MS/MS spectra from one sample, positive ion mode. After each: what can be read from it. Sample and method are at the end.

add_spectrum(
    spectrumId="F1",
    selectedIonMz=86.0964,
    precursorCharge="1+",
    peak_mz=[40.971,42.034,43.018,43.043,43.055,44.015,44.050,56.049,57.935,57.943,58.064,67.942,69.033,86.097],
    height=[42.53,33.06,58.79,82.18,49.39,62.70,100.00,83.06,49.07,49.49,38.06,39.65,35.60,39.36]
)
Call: Likely formula C5H11N ([M+H]+, ion C5H12N+). Confidence 0.83.
Peak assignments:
86.097 = C5H12N+ precursor
58.064 = C3H8N+ (loss of C2H4)
56.049 = C3H6N+ (loss of C2H6)
44.050 = C2H6N+ (loss of C3H6)
43.055 = C3H7+ (loss of C2H5N)
42.034 = C2H4N+ (loss of C3H8)

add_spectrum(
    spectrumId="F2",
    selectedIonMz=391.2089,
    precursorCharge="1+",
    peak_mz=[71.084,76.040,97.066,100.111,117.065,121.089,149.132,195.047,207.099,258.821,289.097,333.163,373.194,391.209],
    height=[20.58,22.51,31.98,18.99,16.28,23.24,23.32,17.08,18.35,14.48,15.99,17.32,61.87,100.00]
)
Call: Likely formula C20H32O6 ([M+Na]+, ion C20H32NaO6+).

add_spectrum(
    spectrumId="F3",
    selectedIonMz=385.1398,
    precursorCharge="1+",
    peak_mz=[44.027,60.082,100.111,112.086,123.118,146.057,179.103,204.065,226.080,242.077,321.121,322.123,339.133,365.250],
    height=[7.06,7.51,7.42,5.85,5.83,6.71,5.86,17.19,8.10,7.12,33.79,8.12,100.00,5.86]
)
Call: Likely formula C20H20N2O6 ([M+H]+, ion C20H21N2O6+). Confidence 0.78.
Peak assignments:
339.133 = C19H19N2O4+ (loss of CH2O2)
321.121 = C19H17N2O3+ (loss of CH2O2 + H2O)
204.065 = C11H10NO3+ (loss of C9H11NO3)
100.111 = C6H14N+
60.082 = C3H10N+

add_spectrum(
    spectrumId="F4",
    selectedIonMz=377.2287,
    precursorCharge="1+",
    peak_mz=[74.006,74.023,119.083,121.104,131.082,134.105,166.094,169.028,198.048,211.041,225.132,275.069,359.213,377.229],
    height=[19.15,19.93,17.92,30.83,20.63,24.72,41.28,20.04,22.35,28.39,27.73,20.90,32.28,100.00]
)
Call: By mass alone: 74.023 C2H4NO2+.

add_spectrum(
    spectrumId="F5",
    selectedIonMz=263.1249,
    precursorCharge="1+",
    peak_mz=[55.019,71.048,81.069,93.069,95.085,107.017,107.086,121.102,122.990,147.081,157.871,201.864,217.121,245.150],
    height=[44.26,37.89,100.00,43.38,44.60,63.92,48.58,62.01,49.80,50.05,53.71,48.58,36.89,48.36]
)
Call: Tentative composition C13H20NaO4+.

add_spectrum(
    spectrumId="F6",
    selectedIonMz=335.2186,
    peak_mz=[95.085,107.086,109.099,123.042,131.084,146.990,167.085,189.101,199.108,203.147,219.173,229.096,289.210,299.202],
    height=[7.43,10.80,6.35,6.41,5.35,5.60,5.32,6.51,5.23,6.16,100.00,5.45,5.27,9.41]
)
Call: Tentative composition C20H31O4+. The call may need more than this one scan. Confidence 0.53.
Peak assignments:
299.202 = C20H27O2+ (loss of 2 H2O)
219.173 = C15H23O+ (loss of C5H8O3)
167.085 = C13H11+ (loss of C7H20O4)
131.084 = C10H11+
107.086 = C8H11+
95.085 = C7H11+

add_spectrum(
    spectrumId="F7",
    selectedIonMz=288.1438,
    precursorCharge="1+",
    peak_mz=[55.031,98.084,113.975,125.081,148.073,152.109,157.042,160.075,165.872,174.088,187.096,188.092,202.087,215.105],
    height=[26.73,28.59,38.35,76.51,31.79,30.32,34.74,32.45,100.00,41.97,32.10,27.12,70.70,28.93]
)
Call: Unknown.

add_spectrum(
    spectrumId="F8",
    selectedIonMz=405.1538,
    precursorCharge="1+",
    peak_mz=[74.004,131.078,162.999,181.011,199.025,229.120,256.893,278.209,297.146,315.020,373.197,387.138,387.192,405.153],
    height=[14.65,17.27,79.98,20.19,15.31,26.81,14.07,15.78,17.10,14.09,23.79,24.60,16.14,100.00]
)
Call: Precursor loses C6H8O6 to 229.120.

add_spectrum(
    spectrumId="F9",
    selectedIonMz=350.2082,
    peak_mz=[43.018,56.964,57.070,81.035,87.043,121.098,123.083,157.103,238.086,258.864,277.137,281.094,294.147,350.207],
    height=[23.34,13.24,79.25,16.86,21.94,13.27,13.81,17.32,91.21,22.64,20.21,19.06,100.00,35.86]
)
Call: Precursor loses C4H8 to 294.147. By mass alone: 87.043 C4H7O2+, 81.035 C5H5O+, 57.070 C4H9+, 43.018 C2H3O+. Formula candidates: C23H28NO2+ (score 0.11, explains 48%).

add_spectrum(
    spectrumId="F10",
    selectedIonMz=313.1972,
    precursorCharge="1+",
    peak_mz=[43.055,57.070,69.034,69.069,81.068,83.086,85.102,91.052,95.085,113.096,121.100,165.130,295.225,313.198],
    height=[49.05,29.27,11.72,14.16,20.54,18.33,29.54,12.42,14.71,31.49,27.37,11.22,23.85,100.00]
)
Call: By mass alone: 95.085 C7H11+, 85.102 C6H13+, 83.086 C6H11+, 69.069 C5H9+, 57.070 C4H9+, 43.055 C3H7+.

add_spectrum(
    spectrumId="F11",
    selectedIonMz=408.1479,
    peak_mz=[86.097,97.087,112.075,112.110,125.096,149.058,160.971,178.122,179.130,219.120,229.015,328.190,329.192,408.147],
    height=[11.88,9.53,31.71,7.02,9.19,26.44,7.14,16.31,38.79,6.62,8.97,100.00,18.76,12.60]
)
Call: Precursor loses SO3 to 328.190. By mass alone: 86.097 C5H12N+.

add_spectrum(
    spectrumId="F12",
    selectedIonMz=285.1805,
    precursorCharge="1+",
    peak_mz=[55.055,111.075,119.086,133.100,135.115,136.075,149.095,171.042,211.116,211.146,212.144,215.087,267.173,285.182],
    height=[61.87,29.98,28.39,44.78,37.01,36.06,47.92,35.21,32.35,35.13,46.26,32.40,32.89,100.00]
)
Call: By mass alone: 119.086 C9H11+, 55.055 C4H7+.

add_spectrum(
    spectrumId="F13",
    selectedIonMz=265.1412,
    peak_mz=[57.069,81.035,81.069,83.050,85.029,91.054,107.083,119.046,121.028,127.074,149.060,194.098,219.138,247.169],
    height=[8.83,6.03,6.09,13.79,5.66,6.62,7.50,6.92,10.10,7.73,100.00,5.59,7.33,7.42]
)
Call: Tentative composition C15H21O4+. Confidence 0.57.
Peak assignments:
219.138 = C14H19O2+ (loss of CH2O2)
149.060 = C9H9O2+ (loss of C6H12O2)
127.074 = C7H11O2+ (loss of C8H10O2)
121.028 = C7H5O2+ (loss of C8H16O2)
91.054 = C7H7+ (loss of C8H14O4)
85.029 = C4H5O2+ (loss of C11H16O2)
83.050 = C5H7O+ (loss of C10H14O3)
81.069 = C6H9+ (loss of C9H12O4)
57.069 = C4H9+

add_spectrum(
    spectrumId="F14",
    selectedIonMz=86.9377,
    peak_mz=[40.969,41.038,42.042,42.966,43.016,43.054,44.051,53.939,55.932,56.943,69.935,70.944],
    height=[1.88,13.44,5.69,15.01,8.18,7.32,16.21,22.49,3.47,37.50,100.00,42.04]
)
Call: No annotation.

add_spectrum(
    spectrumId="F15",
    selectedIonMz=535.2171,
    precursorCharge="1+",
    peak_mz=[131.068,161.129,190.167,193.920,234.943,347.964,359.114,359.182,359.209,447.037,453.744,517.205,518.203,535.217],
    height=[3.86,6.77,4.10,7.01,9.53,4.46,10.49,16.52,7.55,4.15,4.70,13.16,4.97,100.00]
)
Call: Precursor loses H2O to 517.205.

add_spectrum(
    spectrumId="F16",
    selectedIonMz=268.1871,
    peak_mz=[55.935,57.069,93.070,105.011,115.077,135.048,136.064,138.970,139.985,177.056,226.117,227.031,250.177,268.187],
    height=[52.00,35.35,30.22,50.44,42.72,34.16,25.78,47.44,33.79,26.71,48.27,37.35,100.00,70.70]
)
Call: Precursor loses H2O to 250.177. By mass alone: 57.069 C4H9+.

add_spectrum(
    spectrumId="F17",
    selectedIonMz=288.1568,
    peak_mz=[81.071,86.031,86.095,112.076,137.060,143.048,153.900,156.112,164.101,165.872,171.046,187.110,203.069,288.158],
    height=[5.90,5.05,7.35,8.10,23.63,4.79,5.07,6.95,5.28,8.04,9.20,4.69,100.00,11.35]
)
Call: Tentative composition C17H22NO3+. Confidence 0.57.
Peak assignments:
288.158 = C17H22NO3+ precursor
203.069 = C12H11O3+ (loss of C5H11N)
187.110 = C13H15O+ (loss of C4H7NO2)
143.048 = C10H7O+ (loss of C7H15NO2)
137.060 = C8H9O2+ (loss of C9H13NO)
112.076 = C6H10NO+ (loss of C11H12O2)
86.095 = C5H12N+
81.071 = C6H9+

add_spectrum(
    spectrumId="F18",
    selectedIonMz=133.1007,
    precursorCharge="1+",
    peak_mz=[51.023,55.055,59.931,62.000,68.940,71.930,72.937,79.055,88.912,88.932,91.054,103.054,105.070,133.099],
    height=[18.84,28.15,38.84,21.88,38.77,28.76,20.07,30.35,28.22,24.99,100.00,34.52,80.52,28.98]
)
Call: The ion is C10H13+.

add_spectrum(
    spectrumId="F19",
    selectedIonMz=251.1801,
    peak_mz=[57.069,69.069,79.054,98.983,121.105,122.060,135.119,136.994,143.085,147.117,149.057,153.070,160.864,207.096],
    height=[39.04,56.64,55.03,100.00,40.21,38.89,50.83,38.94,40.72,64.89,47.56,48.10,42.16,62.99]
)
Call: By mass alone: 147.117 C11H15+, 143.085 C11H11+, 79.054 C6H7+, 69.069 C5H9+, 57.069 C4H9+.

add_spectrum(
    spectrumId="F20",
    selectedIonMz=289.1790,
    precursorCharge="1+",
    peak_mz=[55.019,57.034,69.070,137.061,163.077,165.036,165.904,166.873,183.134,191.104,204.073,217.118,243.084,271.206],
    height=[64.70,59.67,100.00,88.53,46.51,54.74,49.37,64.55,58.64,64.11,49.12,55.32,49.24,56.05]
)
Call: Tentative composition C18H25O3+. Much of the strong signal is not assigned to this ion.

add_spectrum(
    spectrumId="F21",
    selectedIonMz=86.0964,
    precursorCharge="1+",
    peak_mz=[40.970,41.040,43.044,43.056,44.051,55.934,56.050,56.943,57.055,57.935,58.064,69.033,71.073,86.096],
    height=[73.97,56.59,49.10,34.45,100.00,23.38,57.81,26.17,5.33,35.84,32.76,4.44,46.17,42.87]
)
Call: Precursor loses C2H7N to 41.040. By mass alone: 58.064 C3H8N+, 56.050 C3H6N+, 41.040 C3H5+.

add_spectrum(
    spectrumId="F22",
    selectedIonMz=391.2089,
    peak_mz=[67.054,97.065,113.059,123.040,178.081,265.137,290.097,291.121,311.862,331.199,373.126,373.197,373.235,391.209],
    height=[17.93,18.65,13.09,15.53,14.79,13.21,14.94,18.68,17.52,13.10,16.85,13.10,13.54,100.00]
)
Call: Tentative composition C20H32NaO6+. This scan alone may not settle the call.

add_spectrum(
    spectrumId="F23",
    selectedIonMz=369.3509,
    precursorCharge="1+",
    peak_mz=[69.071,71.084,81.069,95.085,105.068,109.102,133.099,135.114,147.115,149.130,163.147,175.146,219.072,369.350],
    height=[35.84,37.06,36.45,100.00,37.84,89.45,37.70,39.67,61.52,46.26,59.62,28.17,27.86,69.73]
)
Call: The ion is C27H45+.

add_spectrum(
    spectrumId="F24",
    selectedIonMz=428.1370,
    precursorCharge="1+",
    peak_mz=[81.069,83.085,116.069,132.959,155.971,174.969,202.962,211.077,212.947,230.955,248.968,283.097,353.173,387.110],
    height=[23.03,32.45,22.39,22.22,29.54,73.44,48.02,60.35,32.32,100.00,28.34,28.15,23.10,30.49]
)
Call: By mass alone: 116.069 C5H10NO2+, 83.085 C6H11+.

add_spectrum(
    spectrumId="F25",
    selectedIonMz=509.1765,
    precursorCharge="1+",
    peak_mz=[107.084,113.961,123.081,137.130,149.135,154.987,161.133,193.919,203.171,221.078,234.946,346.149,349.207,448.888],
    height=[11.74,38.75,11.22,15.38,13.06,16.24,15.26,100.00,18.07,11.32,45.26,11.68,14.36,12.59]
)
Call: By mass alone: 161.133 C12H17+.

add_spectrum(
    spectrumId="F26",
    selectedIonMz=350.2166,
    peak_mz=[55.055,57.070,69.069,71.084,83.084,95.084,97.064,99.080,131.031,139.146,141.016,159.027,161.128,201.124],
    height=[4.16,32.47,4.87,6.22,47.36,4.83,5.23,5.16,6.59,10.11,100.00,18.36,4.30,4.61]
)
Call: The ion is C16H32NO7+. This scan alone may not settle the call. Much of the strong signal is not assigned to this ion.

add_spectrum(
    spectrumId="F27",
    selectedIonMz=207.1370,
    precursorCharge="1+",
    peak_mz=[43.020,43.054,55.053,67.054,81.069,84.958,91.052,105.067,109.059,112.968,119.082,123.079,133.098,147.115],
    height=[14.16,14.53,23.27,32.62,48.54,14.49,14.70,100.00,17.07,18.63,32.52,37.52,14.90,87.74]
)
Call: The ion is C13H19O2+. Much of the strong signal is not assigned to this ion.

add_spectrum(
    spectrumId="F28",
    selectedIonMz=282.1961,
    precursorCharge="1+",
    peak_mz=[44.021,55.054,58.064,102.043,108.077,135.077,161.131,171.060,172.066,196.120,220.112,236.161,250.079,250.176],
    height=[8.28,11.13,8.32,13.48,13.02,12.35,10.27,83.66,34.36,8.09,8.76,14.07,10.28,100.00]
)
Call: By mass alone: 58.064 C3H8N+, 55.054 C4H7+.

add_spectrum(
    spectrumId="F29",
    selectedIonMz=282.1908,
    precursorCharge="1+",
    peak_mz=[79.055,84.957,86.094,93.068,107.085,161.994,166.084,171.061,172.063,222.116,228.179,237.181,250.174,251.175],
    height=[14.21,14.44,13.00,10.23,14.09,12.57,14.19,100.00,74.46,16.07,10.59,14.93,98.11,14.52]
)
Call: By mass alone: 79.055 C6H7+.

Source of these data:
Organism: Homo sapiens
Acquired on: 6545 Q-TOF LC/MS
Study: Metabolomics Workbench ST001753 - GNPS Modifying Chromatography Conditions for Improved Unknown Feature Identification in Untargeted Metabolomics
Keywords: GNPS
